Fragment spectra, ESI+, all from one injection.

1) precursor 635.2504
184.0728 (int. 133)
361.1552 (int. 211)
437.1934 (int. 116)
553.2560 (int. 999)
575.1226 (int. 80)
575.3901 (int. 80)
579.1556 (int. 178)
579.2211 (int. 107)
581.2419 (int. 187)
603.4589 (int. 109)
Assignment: Tentative formulas, best first: C35H39O11+ (65% of fragment height). Eluted at 2.7 min.

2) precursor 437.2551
295.1933 (int. 458) C18H23N4+
313.2062 (int. 151)
336.2196 (int. 76)
377.0923 (int. 46)
377.1247 (int. 51)
377.1966 (int. 999) C22H25N4O2+
395.2067 (int. 212) C22H27N4O3+
395.2434 (int. 29)
420.3433 (int. 30)
437.2596 (int. 59)
Assignment: Ion formula probably C25H33N4O3+. Eluted at 2.2 min.

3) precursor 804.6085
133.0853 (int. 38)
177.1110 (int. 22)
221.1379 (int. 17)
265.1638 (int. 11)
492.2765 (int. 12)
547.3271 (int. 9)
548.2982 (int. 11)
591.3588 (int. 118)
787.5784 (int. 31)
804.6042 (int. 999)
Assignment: Precursor loses NH3 to 787.5784. Eluted at 2.2 min.

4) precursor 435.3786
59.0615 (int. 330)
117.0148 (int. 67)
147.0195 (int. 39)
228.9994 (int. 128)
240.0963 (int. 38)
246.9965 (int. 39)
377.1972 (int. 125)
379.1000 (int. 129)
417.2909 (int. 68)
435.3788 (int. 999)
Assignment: Ion formula C23H51N2O5+; adduct and structure open. Another ion of the same compound would help confirm this. Eluted at 2.2 min.

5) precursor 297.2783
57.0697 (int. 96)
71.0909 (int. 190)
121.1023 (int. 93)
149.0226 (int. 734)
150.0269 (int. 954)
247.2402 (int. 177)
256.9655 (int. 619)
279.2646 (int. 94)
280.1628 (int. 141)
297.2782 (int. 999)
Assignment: Ion formula probably C19H37O2+. A better scan would help confirm this. Eluted at 3.0 min.

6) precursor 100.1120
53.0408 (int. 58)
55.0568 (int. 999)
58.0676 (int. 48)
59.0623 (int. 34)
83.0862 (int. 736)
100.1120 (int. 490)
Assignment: Ion formula C6H14N+; adduct and structure open. A better scan would help confirm this. Eluted at 3.0 min.

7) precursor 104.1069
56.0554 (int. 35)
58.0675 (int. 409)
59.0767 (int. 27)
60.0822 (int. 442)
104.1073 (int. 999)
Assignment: Ion formula probably C5H14NO+. A better scan would help confirm this. Eluted at 2.3 min.

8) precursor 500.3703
88.1123 (int. 38) C5H14N+
107.0239 (int. 31)
133.0861 (int. 50)
151.0515 (int. 36)
195.0772 (int. 80)
301.1404 (int. 225) C16H22NaO4+
374.9691 (int. 37)
433.3688 (int. 34) C28H49O3+
465.3667 (int. 45)
500.3699 (int. 999) C29H51NNaO4+ precursor
Assignment: Ion formula probably C29H51NNaO4+. Another ion of the same compound would help confirm this. Eluted at 3.0 min.

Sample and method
Sample: run type: pooled QC
Data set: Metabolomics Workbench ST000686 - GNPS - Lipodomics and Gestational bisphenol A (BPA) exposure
